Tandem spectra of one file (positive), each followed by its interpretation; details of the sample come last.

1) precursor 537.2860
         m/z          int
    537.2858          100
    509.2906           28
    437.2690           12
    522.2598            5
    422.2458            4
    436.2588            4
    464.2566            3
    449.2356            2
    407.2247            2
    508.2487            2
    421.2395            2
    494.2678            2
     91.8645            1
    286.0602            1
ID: Ion C33H37N4O3+, likely [M+H]+ of C33H36N4O3; structure open. Class: Tetrapyrroles and derivatives. Retention 6.8 min.
Possible structures for C33H36N4O3 [M+H]+ (probability): C=Cc1c(C)c2[nH]c1=CC1=NC(=Cc3[nH]c4c(c3C)C(=O)OC(=O)C4C3N=C(C=2)C(C)C3CCC)C(CC)=C1C (14%); C=Cc1c(C)c2cc3nc(c(C)c4nc(cc5[nH]c(cc1[nH]2)c(C)c5CC)C(C)=C4)C(CCC(=O)OC=O)C3C (10%); C=Cc1c2[nH]c(c1C)C=C1NC(=C3CC(=O)OC(=O)c4c3[nH]c(c4C)C=c3[nH]c(c(C)c3CC)=C2)C(CC)C1C (4%); other (72%)
Annotated peaks: 537.2858 = C33H37N4O3+ precursor; 509.2906 = C32H37N4O2+ (CO lost); 437.2690 = C29H33N4+ (C4H4O3 lost); 422.2458 = C28H30N4+•; 421.2395 = C28H29N4+ (C5H8O3 lost)

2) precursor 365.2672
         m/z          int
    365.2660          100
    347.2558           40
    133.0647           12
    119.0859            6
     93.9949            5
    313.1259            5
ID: Losses from the precursor: H2O to 347.2558. Small ions: 119.0859 C9H11+. Retention 6.6 min.

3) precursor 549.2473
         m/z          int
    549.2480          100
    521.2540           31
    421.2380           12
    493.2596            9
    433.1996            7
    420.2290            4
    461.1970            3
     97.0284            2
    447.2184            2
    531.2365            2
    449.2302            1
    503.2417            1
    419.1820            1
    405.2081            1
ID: Candidate ion formulas, none certain: C31H34N4NaO4+ (91% of fragment height). Small ions: 97.0284 C5H5O2+. Retention 6.6 min.

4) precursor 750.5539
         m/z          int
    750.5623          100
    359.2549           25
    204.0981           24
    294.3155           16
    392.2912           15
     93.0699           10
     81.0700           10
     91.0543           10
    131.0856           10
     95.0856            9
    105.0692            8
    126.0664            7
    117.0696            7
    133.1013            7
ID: Small ions: 133.1013 C10H13+, 131.0856 C10H11+, 117.0696 C9H9+, 105.0692 C8H9+, 95.0856 C7H11+, 93.0699 C7H9+, 91.0543 C7H7+, 81.0700 C6H9+. Retention 6.8 min.

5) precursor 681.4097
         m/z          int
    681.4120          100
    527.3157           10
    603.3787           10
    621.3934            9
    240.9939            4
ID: [M+Na]+ of C42H58O6; best candidate, uncertain: Fucoxanthin, CC(=O)OC1CC(C)(C)C(=C=CC(C)=CC=CC(C)=CC=CC=C(C)C=CC=C(C)C(=O)CC23OC2(C)CC(O)CC3(C)C)C(C)(O)C1. Class: Prenol lipids. Retention 6.9 min.
Possible structures for C42H58O6 [M+Na]+ (probability): Fucoxanthin, CC(=O)OC1CC(C)(C)C(=C=CC(C)=CC=CC(C)=CC=CC=C(C)C=CC=C(C)C(=O)CC23OC2(C)CC(O)CC3(C)C)C(C)(O)C1 (53%); CC(=O)OC1CC(C)(C)C(=CCC(C)=CC=CC(C)=CC=CC=C(C)C=CC=C(C)C(=O)CC23OC2(C)CC(O)C2CC23C)C(C)(O)C1 (5%); CC(=O)OC1CC(O)C(=C=C(C)C(C)=CC=CC(C)=CC=CC=C(C)C=CC=C(C)C(=O)CC23OC2(C)CC(O)CC3(C)C)C(C)(C)C1 (4%); CC(=O)OC1CC(C)(C)C(=CCC(C)=CC=CC(C)=CC=CC=C(C)C=CC=C(C)C(=O)CC23OC2(C)CC(O)CC32CC2)C(C)(O)C1 (4%); CC(=O)OC1CC(C)(C)C2(C=CC(C)=CC=CC(C)=CC=CC=C(C)C=CC=C(C)C(=O)CC34OC3(C)CC(O)CC4(C)C)OC2(C)C1 (4%); other (30%)
Annotated peaks: 681.4120 = C42H58NaO6+ precursor; 603.3787 = C40H52NaO3+ (C2H6O3 lost); 527.3157 = C35H43O4+ (C7H15NaO2 lost)

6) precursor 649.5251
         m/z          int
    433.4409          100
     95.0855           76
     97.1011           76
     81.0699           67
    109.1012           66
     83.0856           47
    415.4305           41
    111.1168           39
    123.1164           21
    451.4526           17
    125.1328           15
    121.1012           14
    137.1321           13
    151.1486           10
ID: Composition C36H73O9+; not identified further. Retention 6.7 min.
Annotated peaks: 451.4526 = C30H59O2+ (C6H14O7 lost); 151.1486 = C11H19+; 137.1321 = C10H17+; 125.1328 = C9H17+; 123.1164 = C9H15+; 121.1012 = C9H13+; 111.1168 = C8H15+; 109.1012 = C8H13+; 97.1011 = C7H13+; 95.0855 = C7H11+; 83.0856 = C6H11+; 81.0699 = C6H9+

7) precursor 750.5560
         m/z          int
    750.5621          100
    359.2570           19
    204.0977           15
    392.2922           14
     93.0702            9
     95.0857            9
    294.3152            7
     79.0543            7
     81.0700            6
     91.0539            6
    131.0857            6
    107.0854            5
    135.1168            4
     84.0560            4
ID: Small ions: 135.1168 C10H15+, 131.0857 C10H11+, 107.0854 C8H11+, 95.0857 C7H11+, 93.0702 C7H9+, 91.0539 C7H7+, 81.0700 C6H9+, 79.0543 C6H7+. Retention 6.8 min.

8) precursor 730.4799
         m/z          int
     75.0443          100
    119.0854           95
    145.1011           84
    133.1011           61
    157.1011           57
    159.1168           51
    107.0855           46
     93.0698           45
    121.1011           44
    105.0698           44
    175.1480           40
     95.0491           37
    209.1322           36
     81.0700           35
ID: Candidate ion formulas, none certain: C42H69NO7P+ (100% of fragment height). Small ions: 159.1168 C12H15+, 157.1011 C12H13+, 145.1011 C11H13+, 133.1011 C10H13+, 121.1011 C9H13+, 119.0854 C9H11+, 107.0855 C8H11+, 105.0698 C8H9+, 95.0491 C6H7O+, 93.0698 C7H9+, 81.0700 C6H9+, 75.0443 C3H7O2+. Retention 6.9 min.

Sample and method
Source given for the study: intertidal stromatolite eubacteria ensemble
MS platform: Q Exactive
Preparation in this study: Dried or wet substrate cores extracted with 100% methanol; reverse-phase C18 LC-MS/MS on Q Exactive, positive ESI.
Sample metadata: extract: methanol (100%); time: day 2; material: stromatolite substrate core; core depth: top; method: C18 reverse phase, positive ESI, Q Exactive; setting: Lower of pool
Data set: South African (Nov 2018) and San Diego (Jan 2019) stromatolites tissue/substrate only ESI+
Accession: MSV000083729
